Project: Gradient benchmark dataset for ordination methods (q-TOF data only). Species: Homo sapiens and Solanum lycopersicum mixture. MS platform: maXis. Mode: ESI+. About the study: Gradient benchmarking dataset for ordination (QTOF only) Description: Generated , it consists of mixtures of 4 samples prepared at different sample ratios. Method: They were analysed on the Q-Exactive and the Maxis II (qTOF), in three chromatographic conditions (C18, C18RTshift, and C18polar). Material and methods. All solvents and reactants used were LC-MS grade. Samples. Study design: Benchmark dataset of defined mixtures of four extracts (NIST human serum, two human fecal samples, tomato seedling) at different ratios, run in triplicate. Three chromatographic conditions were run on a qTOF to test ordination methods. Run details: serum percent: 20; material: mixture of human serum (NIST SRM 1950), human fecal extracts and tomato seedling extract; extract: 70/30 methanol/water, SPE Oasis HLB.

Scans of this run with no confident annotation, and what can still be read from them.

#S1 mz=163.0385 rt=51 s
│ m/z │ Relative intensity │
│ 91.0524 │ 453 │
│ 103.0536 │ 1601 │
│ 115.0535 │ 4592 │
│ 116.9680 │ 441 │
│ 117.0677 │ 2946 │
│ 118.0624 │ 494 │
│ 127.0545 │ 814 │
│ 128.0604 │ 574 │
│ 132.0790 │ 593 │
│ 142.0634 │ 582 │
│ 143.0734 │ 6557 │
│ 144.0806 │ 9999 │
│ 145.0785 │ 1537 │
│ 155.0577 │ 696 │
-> Ion formula probably C9H7O3+. Some main peaks are unassigned, so the spectrum may be mixed.

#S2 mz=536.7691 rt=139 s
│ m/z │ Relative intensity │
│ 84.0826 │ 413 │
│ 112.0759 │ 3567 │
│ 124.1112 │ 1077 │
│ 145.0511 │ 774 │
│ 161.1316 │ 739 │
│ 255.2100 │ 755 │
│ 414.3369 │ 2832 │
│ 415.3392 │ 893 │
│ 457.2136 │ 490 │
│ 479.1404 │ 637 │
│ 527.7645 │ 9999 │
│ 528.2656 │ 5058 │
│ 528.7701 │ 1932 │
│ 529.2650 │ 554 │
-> By mass alone: 161.1316 C12H17+, 124.1112 C8H14N+, 112.0759 C6H10NO+. Formula: undetermined. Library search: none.

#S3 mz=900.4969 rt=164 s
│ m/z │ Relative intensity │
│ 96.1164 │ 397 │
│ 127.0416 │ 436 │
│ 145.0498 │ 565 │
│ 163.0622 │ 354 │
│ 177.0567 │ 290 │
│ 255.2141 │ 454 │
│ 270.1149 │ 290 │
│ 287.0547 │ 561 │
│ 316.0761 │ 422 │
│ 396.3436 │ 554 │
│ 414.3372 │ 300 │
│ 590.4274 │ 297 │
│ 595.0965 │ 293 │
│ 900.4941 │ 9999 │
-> Ion formula probably C45H74NO17+. This scan alone may not settle the call.
Peaks:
  127.0416: C9H5N+•
  145.0498: C6H9O4+
  163.0622: C9H9NO2+•
  177.0567: C13H7N+•
  287.0547: C15H11O6+
  414.3372: C27H44NO2+
  590.4274: C31H60NO9+
  900.4941: C45H74NO17+ (precursor)

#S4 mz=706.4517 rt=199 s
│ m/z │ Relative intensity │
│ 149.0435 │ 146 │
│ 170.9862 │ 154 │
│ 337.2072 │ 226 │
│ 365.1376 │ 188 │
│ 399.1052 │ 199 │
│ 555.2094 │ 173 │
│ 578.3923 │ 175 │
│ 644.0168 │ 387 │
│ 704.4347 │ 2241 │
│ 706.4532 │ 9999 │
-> Formula candidates: C39H64NO10+ (score 0.19, explains 63%). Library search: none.

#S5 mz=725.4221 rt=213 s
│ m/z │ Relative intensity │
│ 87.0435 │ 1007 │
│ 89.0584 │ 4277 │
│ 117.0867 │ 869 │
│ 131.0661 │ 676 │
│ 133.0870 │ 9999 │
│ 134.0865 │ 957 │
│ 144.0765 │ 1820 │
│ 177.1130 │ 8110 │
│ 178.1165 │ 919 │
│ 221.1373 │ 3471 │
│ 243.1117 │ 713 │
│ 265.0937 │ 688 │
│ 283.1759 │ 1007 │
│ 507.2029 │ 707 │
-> By mass alone: 87.0435 C4H7O2+. Formula: undetermined. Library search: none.

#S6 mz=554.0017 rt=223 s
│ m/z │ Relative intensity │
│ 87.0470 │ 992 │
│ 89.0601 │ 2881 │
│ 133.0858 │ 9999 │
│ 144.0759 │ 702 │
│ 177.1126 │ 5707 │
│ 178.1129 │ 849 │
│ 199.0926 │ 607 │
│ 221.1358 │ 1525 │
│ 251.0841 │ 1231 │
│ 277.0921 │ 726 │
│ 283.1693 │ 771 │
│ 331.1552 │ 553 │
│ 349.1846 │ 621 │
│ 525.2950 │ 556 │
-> By mass alone: 144.0759 C5H10N3O2+, 89.0601 C4H9O2+. Often a marker: 89.0601 (polyethylene glycol unit); isomers are possible. Formula: undetermined. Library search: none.

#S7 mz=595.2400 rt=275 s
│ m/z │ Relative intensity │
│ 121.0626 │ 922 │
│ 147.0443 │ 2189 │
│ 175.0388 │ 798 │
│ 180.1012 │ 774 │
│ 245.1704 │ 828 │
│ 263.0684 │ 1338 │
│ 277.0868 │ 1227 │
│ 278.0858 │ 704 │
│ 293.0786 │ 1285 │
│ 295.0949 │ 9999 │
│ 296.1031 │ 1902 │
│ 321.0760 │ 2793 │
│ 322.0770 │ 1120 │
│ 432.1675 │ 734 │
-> Ion formula probably C35H35N2O7+.
Peaks:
  147.0443: C9H7O2+
  175.0388: C10H7O3+
  180.1012: C10H14NO2+
  263.0684: C17H11O3+
  277.0868: C18H13O3+
  295.0949: C18H15O4+
  296.1031: C18H16O4+•
  321.0760: C19H13O5+

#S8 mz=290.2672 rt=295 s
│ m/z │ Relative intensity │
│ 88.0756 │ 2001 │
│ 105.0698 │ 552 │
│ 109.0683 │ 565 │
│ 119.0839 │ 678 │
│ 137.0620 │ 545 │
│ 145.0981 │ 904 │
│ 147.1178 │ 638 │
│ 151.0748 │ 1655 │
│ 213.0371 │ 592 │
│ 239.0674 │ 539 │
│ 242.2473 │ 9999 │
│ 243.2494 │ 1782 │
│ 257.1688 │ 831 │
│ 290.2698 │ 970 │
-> Ion formula C16H36NO3+; adduct and structure open. This scan alone may not settle the call.
Ranked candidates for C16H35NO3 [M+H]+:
  N,N-bis(2-hydroxyethyl)dodecan-1-amine oxide, CCCCCCCCCCCC[N+]([O-])(CCO)CCO (0.30)
  not listed (0.70)
Peaks:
  88.0756: C4H10NO+
  105.0698: C8H9+
  242.2473: C15H32NO+ (CH4O2 lost)
  290.2698: C16H36NO3+ (precursor)
